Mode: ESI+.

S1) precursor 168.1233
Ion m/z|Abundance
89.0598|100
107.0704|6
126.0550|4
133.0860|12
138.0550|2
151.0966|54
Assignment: [M+NH4]+ of C6H14O4, probably Triethylene glycol, OCCOCCOCCO. Class: Organooxygen compounds. Observed at 0.9 min.
Candidates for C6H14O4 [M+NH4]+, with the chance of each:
  Triethylene glycol, OCCOCCOCCO (0.81)
  not listed (0.19)

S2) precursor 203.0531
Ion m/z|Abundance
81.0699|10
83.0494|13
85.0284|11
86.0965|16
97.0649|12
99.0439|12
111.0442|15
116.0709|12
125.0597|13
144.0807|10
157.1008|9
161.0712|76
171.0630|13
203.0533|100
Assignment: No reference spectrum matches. Formula: undetermined. By mass alone: 125.0597 C7H9O2+, 111.0442 C6H7O2+, 99.0439 C5H7O2+. Observed at 0.7 min.

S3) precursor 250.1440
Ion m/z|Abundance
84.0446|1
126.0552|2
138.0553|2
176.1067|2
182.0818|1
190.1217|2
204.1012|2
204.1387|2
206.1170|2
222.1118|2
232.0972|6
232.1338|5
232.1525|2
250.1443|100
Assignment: Assigned ions: 232.1338 C14H18NO2+, 204.1387 C13H18NO+, 204.1012 C12H14NO2+, 176.1067 C11H14NO+, 138.0553 C7H8NO2+, 126.0552 C6H8NO2+. Ion formula C14H20NO3+; adduct and structure open. Observed at 1.4 min.

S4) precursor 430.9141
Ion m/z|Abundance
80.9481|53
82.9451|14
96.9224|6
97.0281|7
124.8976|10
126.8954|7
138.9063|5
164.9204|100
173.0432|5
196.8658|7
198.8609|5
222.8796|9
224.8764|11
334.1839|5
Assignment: Reads as inorganic or metal-containing ion. Observed at 0.6 min.

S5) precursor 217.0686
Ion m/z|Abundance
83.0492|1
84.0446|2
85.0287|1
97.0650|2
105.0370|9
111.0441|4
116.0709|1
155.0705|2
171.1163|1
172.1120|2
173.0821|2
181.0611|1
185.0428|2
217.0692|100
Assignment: Ion formula probably C7H14NaO6+. This scan alone may not settle the call. Observed at 0.8 min.

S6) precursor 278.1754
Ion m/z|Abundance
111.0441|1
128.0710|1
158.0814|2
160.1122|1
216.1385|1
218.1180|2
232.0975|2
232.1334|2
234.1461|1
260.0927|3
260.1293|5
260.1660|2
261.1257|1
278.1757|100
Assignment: Assigned ions: 232.1334 C14H18NO2+, 158.0814 C7H12NO3+. Ion formula probably C16H24NO3+. Observed at 1.1 min.

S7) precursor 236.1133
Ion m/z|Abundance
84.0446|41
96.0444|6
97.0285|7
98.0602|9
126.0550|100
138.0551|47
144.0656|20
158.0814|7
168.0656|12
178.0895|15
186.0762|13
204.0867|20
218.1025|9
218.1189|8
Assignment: Assigned ions: 138.0551 C7H8NO2+, 126.0550 C6H8NO2+. [M+H]+ of C9H17NO6; probably Methyl 2-acetamido-2-deoxy-glucopyranoside, COC1OC(CO)C(O)C(O)C1NC(C)=O or a near isomer. Class: Organooxygen compounds. Observed at 0.9 min.
Candidates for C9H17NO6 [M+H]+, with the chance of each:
  Methyl 2-acetamido-2-deoxy-glucopyranoside, COC1OC(CO)C(O)C(O)C1NC(C)=O (0.28)
  COC1OC(CO)C(O)C(NC(C)=O)C1O (0.04)
  COC1OC(C(O)CO)C(O)C1NC(C)=O (0.03)
  not listed (0.65)

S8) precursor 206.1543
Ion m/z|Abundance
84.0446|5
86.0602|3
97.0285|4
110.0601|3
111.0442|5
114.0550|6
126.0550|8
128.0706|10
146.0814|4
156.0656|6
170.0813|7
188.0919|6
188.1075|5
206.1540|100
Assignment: Ion formula probably C13H20NO+. This scan alone may not settle the call. Observed at 0.9 min.

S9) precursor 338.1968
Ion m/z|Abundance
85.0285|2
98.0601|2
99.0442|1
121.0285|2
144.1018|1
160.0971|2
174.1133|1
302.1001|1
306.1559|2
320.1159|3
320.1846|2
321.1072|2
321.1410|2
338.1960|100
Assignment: Ion formula probably C18H28NO5+. This scan alone may not settle the call. Observed at 0.8 min.
Candidates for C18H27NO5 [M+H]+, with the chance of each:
  Propanidid, CCCOC(=O)Cc1ccc(OCC(=O)N(CC)CC)c(OC)c1 (0.17)
  not listed (0.83)

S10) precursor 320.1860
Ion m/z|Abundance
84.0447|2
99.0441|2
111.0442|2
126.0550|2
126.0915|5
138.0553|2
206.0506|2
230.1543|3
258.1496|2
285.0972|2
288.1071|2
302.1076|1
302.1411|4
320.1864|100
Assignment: Likely formula C18H25NO4 ([M+H]+, ion C18H26NO4+). This scan alone may not settle the call. Observed at 1.2 min.

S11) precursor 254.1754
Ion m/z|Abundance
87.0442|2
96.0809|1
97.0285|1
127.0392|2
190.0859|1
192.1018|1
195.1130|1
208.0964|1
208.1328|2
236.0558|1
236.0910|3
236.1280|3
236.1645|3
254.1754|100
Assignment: Fragment formulas: 236.1645 C14H22NO2+, 208.1328 C12H18NO2+, 87.0442 C4H7O2+. Ion formula probably C14H24NO3+. Observed at 1.4 min.

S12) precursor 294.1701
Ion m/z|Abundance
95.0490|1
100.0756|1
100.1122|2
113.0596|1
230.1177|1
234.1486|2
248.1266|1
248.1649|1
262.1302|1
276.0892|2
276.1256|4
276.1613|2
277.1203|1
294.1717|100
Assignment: Fragments: 234.1486 C14H20NO2+, 230.1177 C14H16NO2+, 100.1122 C6H14N+, 100.0756 C5H10NO+. Ion formula probably C16H24NO4+. Observed at 1.5 min.

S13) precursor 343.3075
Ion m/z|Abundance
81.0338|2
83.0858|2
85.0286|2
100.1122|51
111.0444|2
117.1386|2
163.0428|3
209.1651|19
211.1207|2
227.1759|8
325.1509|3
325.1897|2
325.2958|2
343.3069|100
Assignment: Fragment formulas: 227.1759 C12H23N2O2+, 100.1122 C6H14N+, 83.0858 C6H11+, 81.0338 C5H5O+. Tentatively N,N'-bis(6-aminohexyl)hexanediamide, NCCCCCCNC(=O)CCCCC(=O)NCCCCCCN (C18H38N4O2, [M+H]+). Observed at 0.7 min.
Candidates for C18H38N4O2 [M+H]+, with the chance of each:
  N,N'-bis(6-aminohexyl)hexanediamide, NCCCCCCNC(=O)CCCCC(=O)NCCCCCCN (0.55)
  not listed (0.45)

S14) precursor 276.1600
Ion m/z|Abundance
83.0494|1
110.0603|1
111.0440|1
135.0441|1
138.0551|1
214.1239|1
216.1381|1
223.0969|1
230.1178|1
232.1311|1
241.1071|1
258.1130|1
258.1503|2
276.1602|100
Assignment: Likely formula C16H21NO3 ([M+H]+, ion C16H22NO3+). Observed at 0.8 min.
Candidates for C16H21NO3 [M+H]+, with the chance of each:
  Annotine, CC12CC34C5CCCN3CC=CC4(O)C1CC5OC2=O (0.15)
  Annotinine, CC1CC23C4CCCN2CC2OC2C13C1CC4OC1=O (0.05)
  O=C1CC2=C(CCCN3CCC4=CCC(O)CC423)CO1 (0.05)
  CC1C=C2N3CCC=C4C(=O)CC(C1O)C42C(O)CC3 (in silico) (0.03)
  not listed (0.72)

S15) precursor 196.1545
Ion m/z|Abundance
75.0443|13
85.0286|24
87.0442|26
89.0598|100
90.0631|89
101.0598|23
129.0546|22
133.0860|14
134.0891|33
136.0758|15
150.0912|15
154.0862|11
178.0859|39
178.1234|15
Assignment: Fragments: 89.0598 C4H9O2+, 87.0442 C4H7O2+, 85.0286 C4H5O2+. Ion formula probably C8H22NO4+. Observed at 1.1 min.

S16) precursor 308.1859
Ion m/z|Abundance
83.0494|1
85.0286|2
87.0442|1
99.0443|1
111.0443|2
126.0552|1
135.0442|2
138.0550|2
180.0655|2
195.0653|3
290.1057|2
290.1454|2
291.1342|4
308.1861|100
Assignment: Likely formula C17H25NO4 ([M+H]+, ion C17H26NO4+). This scan alone may not settle the call. Observed at 1.1 min.

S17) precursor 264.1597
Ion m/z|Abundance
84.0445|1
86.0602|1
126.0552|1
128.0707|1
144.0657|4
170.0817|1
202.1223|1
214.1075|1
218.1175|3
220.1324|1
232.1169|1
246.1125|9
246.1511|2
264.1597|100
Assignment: Peaks explained: 218.1175 C13H16NO2+, 144.0657 C6H10NO3+. Ion formula probably C15H22NO3+. Observed at 1.3 min.

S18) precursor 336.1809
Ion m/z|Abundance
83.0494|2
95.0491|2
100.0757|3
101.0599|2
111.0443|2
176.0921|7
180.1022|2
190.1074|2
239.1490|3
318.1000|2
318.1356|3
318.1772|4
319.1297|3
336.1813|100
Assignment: Ion formula probably C18H26NO5+. This scan alone may not settle the call. Observed at 1.3 min.

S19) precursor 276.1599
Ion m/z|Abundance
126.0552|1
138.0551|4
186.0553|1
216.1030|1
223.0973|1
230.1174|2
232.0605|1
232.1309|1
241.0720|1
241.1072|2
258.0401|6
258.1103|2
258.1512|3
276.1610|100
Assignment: Main product ions: 230.1174 C14H16NO2+, 216.1030 C13H14NO2+, 138.0551 C7H8NO2+, 126.0552 C6H8NO2+. Ion formula probably C16H22NO3+. Observed at 1.3 min.

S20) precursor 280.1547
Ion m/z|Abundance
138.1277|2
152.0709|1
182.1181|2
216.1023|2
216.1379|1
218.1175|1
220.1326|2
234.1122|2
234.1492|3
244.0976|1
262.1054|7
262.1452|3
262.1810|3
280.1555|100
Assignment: Ion formula probably C15H22NO4+. This scan alone may not settle the call. Observed at 1.0 min.

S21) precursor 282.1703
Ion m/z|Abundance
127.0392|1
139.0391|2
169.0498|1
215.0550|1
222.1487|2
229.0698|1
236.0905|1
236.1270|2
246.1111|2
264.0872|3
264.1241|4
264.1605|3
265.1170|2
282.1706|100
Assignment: Peaks explained: 264.1605 C15H22NO3+, 139.0391 C7H7O3+. Ion formula probably C15H24NO4+. Observed at 1.2 min.

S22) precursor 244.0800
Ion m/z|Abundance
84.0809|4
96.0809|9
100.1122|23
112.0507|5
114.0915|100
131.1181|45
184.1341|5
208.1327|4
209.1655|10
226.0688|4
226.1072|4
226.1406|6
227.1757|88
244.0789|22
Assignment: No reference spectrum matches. Formula: undetermined. By mass alone: 114.0915 C6H12NO+, 112.0507 C4H6N3O+, 96.0809 C6H10N+. Observed at 0.7 min.

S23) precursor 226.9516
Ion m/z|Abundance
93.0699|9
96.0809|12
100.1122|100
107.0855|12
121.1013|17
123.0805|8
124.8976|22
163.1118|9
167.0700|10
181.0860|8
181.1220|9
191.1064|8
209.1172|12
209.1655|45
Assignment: Reads as salt cluster ion (C3H3O6Na4+). This scan alone may not settle the call. Observed at 0.6 min.

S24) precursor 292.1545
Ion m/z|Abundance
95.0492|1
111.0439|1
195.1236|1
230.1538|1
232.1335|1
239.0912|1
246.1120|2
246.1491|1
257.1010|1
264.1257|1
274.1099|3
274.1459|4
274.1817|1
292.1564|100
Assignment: Assigned ions: 246.1491 C15H20NO2+, 246.1120 C14H16NO3+, 232.1335 C14H18NO2+, 95.0492 C6H7O+. Ion formula probably C16H22NO4+. Observed at 1.3 min.
Candidates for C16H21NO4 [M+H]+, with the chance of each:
  4-cyano-4-(3,4-dimethoxyphenyl)-5-methylhexanoic acid, COc1ccc(C(C#N)(CCC(=O)O)C(C)C)cc1OC (0.10)
  not listed (0.90)

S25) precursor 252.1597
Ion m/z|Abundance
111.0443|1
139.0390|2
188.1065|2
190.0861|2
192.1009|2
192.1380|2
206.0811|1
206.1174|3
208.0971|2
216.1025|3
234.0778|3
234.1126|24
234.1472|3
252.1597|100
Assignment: Fragment formulas: 206.1174 C12H16NO2+, 192.1380 C12H18NO+, 190.0861 C11H12NO2+. Ion formula probably C14H22NO3+. Observed at 1.5 min.

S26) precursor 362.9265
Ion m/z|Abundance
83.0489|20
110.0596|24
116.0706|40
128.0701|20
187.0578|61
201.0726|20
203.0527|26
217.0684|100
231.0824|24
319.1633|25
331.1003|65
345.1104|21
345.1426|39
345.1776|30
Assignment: Reads as inorganic or metal-containing ion. This scan alone may not settle the call. Observed at 0.6 min.

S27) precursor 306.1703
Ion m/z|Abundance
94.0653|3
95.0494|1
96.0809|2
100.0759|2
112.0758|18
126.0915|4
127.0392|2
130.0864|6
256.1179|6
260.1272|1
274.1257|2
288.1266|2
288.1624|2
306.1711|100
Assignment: Main product ions: 130.0864 C6H12NO2+, 112.0758 C6H10NO+. Ion formula probably C17H24NO4+. Observed at 1.2 min.

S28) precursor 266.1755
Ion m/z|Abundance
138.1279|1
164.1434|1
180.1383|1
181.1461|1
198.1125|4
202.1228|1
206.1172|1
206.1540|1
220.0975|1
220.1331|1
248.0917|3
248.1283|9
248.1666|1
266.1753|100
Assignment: Ion formula C15H24NO3+; adduct and structure open. This scan alone may not settle the call. Observed at 0.8 min.

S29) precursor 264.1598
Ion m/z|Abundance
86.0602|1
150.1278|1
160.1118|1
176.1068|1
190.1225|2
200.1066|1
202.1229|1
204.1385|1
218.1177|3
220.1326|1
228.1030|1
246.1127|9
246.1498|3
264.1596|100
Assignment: Fragment formulas: 246.1498 C15H20NO2+, 220.1326 C13H18NO2+, 218.1177 C13H16NO2+, 204.1385 C13H18NO+, 190.1225 C12H16NO+, 86.0602 C4H8NO+. Ion formula C15H22NO3+; adduct and structure open. Observed at 0.8 min.

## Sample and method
Source given for the study: environmental samples
Mass spectrometer: Q Exactive
Study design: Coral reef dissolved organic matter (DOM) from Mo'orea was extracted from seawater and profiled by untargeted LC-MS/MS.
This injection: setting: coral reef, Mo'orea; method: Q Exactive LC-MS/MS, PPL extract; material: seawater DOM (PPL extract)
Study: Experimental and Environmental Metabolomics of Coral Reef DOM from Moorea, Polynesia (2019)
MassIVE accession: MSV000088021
